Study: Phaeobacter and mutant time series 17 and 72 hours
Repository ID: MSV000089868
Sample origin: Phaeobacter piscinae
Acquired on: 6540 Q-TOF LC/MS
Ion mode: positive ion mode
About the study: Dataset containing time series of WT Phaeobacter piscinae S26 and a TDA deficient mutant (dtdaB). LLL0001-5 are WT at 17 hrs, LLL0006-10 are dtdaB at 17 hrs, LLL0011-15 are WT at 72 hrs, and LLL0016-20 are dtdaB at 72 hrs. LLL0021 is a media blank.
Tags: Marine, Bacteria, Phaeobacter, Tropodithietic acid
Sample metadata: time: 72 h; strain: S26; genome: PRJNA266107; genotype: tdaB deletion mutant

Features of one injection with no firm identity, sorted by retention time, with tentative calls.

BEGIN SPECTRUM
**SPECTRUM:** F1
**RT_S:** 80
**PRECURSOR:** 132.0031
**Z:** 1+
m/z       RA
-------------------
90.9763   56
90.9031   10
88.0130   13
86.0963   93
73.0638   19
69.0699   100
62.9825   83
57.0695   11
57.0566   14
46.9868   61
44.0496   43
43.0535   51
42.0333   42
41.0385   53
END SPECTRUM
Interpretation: Probably not a sample metabolite as such: salt cluster ion, C3H4NO2Na2+.

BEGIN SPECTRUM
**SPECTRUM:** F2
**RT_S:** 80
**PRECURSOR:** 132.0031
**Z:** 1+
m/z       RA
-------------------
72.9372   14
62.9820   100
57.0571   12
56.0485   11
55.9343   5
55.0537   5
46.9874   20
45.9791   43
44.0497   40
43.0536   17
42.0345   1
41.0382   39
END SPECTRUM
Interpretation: Probably not a sample metabolite as such: salt cluster ion, C3H4NO2Na2+. This scan alone may not settle the call.

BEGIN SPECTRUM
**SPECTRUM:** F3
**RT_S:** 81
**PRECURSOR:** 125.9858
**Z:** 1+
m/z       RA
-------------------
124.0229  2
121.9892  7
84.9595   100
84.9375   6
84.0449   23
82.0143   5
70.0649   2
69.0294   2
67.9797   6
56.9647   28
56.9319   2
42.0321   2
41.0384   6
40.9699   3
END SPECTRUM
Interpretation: Likely inorganic or metal-containing ion.

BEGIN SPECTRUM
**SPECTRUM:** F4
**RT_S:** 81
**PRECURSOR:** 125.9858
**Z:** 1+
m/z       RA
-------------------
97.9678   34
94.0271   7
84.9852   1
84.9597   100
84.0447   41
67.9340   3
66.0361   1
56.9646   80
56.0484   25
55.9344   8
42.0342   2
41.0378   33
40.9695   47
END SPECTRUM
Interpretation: Likely inorganic or metal-containing ion. This scan alone may not settle the call.

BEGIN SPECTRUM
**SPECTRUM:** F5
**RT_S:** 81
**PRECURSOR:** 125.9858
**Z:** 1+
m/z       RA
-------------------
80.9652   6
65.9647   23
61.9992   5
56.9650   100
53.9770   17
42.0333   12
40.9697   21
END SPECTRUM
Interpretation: Likely inorganic or metal-containing ion.

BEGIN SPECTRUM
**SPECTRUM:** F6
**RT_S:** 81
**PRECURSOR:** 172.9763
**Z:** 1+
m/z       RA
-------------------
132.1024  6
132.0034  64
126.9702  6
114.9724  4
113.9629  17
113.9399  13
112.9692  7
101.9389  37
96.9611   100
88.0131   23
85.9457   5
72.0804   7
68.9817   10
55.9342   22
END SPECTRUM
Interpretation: Likely inorganic or metal-containing ion.

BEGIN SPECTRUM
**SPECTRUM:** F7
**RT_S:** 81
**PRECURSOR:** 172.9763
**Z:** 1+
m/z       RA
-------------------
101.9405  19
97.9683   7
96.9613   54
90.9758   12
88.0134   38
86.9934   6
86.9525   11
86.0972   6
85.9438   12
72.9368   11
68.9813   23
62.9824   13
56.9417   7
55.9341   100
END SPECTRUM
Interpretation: Likely inorganic or metal-containing ion.

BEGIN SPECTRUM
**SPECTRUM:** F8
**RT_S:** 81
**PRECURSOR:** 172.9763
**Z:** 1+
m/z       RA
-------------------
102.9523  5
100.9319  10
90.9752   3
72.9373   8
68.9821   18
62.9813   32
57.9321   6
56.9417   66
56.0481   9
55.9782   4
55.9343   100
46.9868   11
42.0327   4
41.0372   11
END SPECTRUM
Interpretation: Likely inorganic or metal-containing ion.

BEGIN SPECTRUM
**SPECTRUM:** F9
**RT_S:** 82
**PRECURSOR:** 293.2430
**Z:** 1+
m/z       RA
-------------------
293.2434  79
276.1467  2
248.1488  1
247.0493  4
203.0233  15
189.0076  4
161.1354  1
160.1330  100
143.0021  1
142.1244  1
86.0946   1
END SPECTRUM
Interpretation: Tentatively Edetol, CC(O)CN(CCN(CC(C)O)CC(C)O)CC(C)O or a related isomer (C14H32N2O4, [M+H]+).
Possible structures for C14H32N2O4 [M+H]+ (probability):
  Edetol, CC(O)CN(CCN(CC(C)O)CC(C)O)CC(C)O, p=48%
  OCCCN(CCCO)CCN(CCCO)CCCO, p=12%
  something else, p=40%
Annotated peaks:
  293.2434 = precursor
  160.1330 = C8H18NO2+

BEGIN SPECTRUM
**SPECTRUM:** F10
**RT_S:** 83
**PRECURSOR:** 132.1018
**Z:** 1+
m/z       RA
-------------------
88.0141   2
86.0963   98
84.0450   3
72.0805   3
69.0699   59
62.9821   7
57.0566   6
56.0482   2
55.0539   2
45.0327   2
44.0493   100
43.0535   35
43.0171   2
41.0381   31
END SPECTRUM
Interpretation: Tentatively Leucine, CC(C)CC(N)C(=O)O or a related isomer (C6H13NO2, [M+H]+).
Possible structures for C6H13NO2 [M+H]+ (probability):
  Leucine, CC(C)CC(N)C(=O)O, p=54%
  Isoleucine, CCC(C)C(N)C(=O)O, p=10%
  something else, p=36%
Annotated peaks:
  86.0963 = C5H12N+ (loss of CH2O2)
  69.0699 = C5H9+ (loss of CH5NO2)
  44.0493 = C2H6N+ (loss of C4H8O2)
  43.0535 = C3H7+ (loss of C3H7NO2)
  41.0381 = C3H5+ (loss of C3H9NO2)

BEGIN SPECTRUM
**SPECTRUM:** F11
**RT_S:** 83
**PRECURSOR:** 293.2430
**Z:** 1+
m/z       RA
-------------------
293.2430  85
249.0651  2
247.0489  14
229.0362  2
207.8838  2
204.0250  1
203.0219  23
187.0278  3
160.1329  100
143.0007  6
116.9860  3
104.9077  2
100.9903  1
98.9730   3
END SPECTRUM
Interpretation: Tentatively Edetol, CC(O)CN(CCN(CC(C)O)CC(C)O)CC(C)O or a related isomer (C14H32N2O4, [M+H]+).
Possible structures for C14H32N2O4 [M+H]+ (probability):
  Edetol, CC(O)CN(CCN(CC(C)O)CC(C)O)CC(C)O, p=48%
  OCCCN(CCCO)CCN(CCCO)CCCO, p=12%
  something else, p=40%
Annotated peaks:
  293.2430 = precursor
  160.1329 = C8H18NO2+

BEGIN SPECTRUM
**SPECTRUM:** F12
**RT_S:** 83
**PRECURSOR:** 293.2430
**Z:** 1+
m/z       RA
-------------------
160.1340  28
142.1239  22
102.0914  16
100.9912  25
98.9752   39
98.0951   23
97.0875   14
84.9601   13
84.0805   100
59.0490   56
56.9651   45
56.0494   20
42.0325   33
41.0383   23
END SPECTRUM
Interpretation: Tentatively Edetol, CC(O)CN(CCN(CC(C)O)CC(C)O)CC(C)O (C14H32N2O4, [M+H]+).
Possible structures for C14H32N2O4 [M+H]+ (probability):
  Edetol, CC(O)CN(CCN(CC(C)O)CC(C)O)CC(C)O, p=52%
  something else, p=48%
Annotated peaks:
  160.1340 = C8H18NO2+
  102.0914 = C5H12NO+
  84.0805 = C5H10N+
  59.0490 = C3H7O+
  56.0494 = C3H6N+
  41.0383 = C3H5+

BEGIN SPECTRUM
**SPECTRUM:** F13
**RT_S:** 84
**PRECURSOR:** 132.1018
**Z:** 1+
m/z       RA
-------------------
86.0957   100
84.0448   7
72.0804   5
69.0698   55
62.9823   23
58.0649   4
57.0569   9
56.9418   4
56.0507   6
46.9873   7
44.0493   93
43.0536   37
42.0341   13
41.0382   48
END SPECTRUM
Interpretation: Tentatively Leucine, CC(C)CC(N)C(=O)O or a related isomer (C6H13NO2, [M+H]+).
Possible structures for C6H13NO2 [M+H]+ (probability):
  Leucine, CC(C)CC(N)C(=O)O, p=54%
  Isoleucine, CCC(C)C(N)C(=O)O, p=10%
  something else, p=36%
Annotated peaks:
  86.0957 = C5H12N+ (loss of CH2O2)
  84.0448 = C4H6NO+ (loss of C2H8O)
  72.0804 = C4H10N+ (loss of C2H4O2)
  69.0698 = C5H9+ (loss of CH5NO2)
  58.0649 = C3H8N+ (loss of C3H6O2)
  44.0493 = C2H6N+ (loss of C4H8O2)
  43.0536 = C3H7+ (loss of C3H7NO2)
  42.0341 = C2H4N+ (loss of C4H10O2)
  41.0382 = C3H5+ (loss of C3H9NO2)

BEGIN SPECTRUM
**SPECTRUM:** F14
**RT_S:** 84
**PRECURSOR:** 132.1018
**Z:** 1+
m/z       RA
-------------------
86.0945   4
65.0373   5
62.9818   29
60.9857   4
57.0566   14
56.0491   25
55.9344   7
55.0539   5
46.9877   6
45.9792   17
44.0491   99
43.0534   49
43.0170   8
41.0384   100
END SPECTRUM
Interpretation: Tentatively Leucine, CC(C)CC(N)C(=O)O or a related isomer (C6H13NO2, [M+H]+).
Possible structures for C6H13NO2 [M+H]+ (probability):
  Leucine, CC(C)CC(N)C(=O)O, p=64%
  Isoleucine, CCC(C)C(N)C(=O)O, p=5%
  something else, p=31%
Annotated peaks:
  56.0491 = C3H6N+ (loss of C3H8O2)
  55.0539 = C4H7+ (loss of C2H7NO2)
  44.0491 = C2H6N+ (loss of C4H8O2)
  43.0534 = C3H7+ (loss of C3H7NO2)
  43.0170 = C2H3O+ (loss of C4H11NO)
  41.0384 = C3H5+ (loss of C3H9NO2)

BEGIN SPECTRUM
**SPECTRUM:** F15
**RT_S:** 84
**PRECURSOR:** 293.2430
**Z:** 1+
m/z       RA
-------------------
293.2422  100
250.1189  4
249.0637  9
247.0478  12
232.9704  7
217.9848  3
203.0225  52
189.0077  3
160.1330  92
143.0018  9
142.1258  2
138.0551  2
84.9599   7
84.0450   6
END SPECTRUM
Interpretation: Tentatively Edetol, CC(O)CN(CCN(CC(C)O)CC(C)O)CC(C)O or a related isomer (C14H32N2O4, [M+H]+).
Possible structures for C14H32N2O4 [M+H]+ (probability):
  Edetol, CC(O)CN(CCN(CC(C)O)CC(C)O)CC(C)O, p=48%
  OCCCN(CCCO)CCN(CCCO)CCCO, p=12%
  something else, p=40%
Annotated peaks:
  293.2422 = precursor
  160.1330 = C8H18NO2+
  84.0450 = C4H6NO+

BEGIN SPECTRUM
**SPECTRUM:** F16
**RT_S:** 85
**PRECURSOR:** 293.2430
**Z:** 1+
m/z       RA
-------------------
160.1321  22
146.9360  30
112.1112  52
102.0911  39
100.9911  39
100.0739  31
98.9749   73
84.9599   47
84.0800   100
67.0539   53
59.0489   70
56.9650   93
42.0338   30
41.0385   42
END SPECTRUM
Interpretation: Likely Edetol, CC(O)CN(CCN(CC(C)O)CC(C)O)CC(C)O (C14H32N2O4, [M+H]+).
Possible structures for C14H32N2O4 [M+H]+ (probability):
  Edetol, CC(O)CN(CCN(CC(C)O)CC(C)O)CC(C)O, p=79%
  something else, p=21%
Annotated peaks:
  160.1321 = C8H18NO2+ (piece *CCN(CC(C)O)CC(C)O)
  112.1112 = C7H14N+
  102.0911 = C5H12NO+
  84.0800 = C5H10N+
  67.0539 = C5H7+
  59.0489 = C3H7O+
  42.0338 = C2H4N+
  41.0385 = C3H5+

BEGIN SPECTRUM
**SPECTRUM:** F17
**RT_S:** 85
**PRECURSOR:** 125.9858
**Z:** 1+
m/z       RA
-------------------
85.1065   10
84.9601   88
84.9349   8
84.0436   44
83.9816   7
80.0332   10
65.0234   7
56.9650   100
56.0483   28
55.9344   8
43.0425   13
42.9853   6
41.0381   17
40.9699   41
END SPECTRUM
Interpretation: Likely inorganic or metal-containing ion. This scan alone may not settle the call.

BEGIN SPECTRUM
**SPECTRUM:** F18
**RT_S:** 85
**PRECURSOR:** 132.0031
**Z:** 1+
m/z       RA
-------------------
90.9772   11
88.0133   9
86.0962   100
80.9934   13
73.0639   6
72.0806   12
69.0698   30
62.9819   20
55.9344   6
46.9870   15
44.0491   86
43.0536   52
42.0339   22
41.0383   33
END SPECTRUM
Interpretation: Probably not a sample metabolite as such: salt cluster ion, C3H4NO2Na2+. This scan alone may not settle the call.

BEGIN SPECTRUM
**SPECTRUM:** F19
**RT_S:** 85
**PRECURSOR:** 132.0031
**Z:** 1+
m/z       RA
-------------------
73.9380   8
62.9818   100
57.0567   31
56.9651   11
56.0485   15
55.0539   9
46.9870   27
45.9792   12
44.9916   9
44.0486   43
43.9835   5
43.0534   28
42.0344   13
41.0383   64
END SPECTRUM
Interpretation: Probably not a sample metabolite as such: salt cluster ion, C3H4NO2Na2+. This scan alone may not settle the call.

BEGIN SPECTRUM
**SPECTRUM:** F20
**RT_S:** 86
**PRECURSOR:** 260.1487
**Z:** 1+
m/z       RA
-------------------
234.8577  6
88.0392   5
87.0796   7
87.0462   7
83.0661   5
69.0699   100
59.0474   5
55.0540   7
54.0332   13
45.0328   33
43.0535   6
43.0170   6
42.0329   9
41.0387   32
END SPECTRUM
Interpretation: C12H22NO5+; most likely C12H21NO5 as [M+H]+. No structure assigned.
Annotated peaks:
  88.0392 = C3H6NO2+
  87.0796 = C5H11O+
  69.0699 = C5H9+
  55.0540 = C4H7+
  54.0332 = C3H4N+
  45.0328 = C2H5O+
  43.0535 = C3H7+
  43.0170 = C2H3O+
  42.0329 = C2H4N+
  41.0387 = C3H5+

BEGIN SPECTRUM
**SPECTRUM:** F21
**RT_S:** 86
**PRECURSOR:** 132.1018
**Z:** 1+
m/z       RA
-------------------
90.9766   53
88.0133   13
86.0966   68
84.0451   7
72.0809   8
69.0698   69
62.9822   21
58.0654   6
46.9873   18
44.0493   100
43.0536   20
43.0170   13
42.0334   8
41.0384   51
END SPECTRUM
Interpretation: Tentatively Leucine, CC(C)CC(N)C(=O)O or a related isomer (C6H13NO2, [M+H]+).
Possible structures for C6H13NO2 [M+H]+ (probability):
  Leucine, CC(C)CC(N)C(=O)O, p=54%
  Isoleucine, CCC(C)C(N)C(=O)O, p=10%
  something else, p=36%
Annotated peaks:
  86.0966 = C5H12N+ (loss of CH2O2)
  84.0451 = C4H6NO+ (loss of C2H8O)
  72.0809 = C4H10N+ (loss of C2H4O2)
  69.0698 = C5H9+ (loss of CH5NO2)
  58.0654 = C3H8N+ (loss of C3H6O2)
  44.0493 = C2H6N+ (loss of C4H8O2)
  43.0536 = C3H7+ (loss of C3H7NO2)
  43.0170 = C2H3O+ (loss of C4H11NO)
  42.0334 = C2H4N+ (loss of C4H10O2)
  41.0384 = C3H5+ (loss of C3H9NO2)

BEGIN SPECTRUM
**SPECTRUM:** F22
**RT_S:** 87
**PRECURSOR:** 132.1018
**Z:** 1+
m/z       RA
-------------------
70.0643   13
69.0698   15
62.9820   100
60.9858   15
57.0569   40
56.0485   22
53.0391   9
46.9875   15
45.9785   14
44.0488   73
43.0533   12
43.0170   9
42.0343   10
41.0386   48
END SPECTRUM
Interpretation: Tentatively Leucine, CC(C)CC(N)C(=O)O or a related isomer (C6H13NO2, [M+H]+). Likely class: Carboxylic acids and derivatives.
Possible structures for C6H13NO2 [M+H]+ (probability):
  Leucine, CC(C)CC(N)C(=O)O, p=63%
  Isoleucine, CCC(C)C(N)C(=O)O, p=5%
  something else, p=32%
Annotated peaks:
  70.0643 = C4H8N+ (loss of C2H6O2)
  69.0698 = C5H9+ (loss of CH5NO2)
  56.0485 = C3H6N+ (loss of C3H8O2)
  53.0391 = C4H5+ (loss of C2H9NO2)
  44.0488 = C2H6N+ (loss of C4H8O2)
  43.0533 = C3H7+ (loss of C3H7NO2)
  43.0170 = C2H3O+ (loss of C4H11NO)
  42.0343 = C2H4N+ (loss of C4H10O2)
  41.0386 = C3H5+ (loss of C3H9NO2)

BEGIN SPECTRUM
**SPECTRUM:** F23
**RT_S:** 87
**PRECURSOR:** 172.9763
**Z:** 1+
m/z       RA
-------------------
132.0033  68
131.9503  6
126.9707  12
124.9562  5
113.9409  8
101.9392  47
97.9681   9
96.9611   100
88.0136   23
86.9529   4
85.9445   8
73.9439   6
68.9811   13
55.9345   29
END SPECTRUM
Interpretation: Likely inorganic or metal-containing ion.

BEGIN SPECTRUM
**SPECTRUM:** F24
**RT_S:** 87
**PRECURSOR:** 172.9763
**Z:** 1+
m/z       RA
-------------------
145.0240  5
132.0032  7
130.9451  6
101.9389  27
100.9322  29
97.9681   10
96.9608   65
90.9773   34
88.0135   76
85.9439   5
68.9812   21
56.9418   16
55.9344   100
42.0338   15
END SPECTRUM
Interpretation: Likely inorganic or metal-containing ion.

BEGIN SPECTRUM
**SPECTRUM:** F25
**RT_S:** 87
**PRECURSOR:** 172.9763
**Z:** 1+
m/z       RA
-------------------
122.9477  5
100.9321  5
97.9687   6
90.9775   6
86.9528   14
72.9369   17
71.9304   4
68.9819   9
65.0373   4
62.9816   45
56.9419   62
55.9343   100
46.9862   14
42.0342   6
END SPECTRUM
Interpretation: Likely inorganic or metal-containing ion.

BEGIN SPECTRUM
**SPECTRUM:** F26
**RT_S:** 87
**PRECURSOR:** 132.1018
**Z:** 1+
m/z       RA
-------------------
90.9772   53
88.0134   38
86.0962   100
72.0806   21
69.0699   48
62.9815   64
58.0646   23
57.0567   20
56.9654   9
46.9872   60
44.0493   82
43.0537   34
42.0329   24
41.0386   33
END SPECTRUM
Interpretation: Tentatively Leucine, CC(C)CC(N)C(=O)O or a related isomer (C6H13NO2, [M+H]+).
Possible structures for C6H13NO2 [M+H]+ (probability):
  Leucine, CC(C)CC(N)C(=O)O, p=53%
  Isoleucine, CCC(C)C(N)C(=O)O, p=10%
  something else, p=37%
Annotated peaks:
  86.0962 = C5H12N+ (loss of CH2O2)
  72.0806 = C4H10N+ (loss of C2H4O2)
  69.0699 = C5H9+ (loss of CH5NO2)
  58.0646 = C3H8N+ (loss of C3H6O2)
  44.0493 = C2H6N+ (loss of C4H8O2)
  43.0537 = C3H7+ (loss of C3H7NO2)
  42.0329 = C2H4N+ (loss of C4H10O2)
  41.0386 = C3H5+ (loss of C3H9NO2)

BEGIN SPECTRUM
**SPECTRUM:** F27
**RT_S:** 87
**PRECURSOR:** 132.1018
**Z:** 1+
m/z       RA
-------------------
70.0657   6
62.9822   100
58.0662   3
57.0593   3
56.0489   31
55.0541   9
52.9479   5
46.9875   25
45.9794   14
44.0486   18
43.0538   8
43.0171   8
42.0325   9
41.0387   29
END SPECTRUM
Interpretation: Tentatively Leucine, CC(C)CC(N)C(=O)O or a related isomer (C6H13NO2, [M+H]+). Much of the strong signal is not assigned to this ion.

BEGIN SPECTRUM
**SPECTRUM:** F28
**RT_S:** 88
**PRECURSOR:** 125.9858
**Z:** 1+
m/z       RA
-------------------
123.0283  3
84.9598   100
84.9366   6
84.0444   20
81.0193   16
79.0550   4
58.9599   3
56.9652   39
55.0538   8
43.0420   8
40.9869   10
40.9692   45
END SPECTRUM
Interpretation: Likely inorganic or metal-containing ion.

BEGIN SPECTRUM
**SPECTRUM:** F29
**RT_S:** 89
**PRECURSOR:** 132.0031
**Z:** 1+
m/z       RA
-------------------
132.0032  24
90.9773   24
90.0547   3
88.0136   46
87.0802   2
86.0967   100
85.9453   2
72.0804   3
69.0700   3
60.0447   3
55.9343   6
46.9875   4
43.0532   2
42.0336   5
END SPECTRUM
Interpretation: Probably not a sample metabolite as such: salt cluster ion, C3H4NO2Na2+. This scan alone may not settle the call.
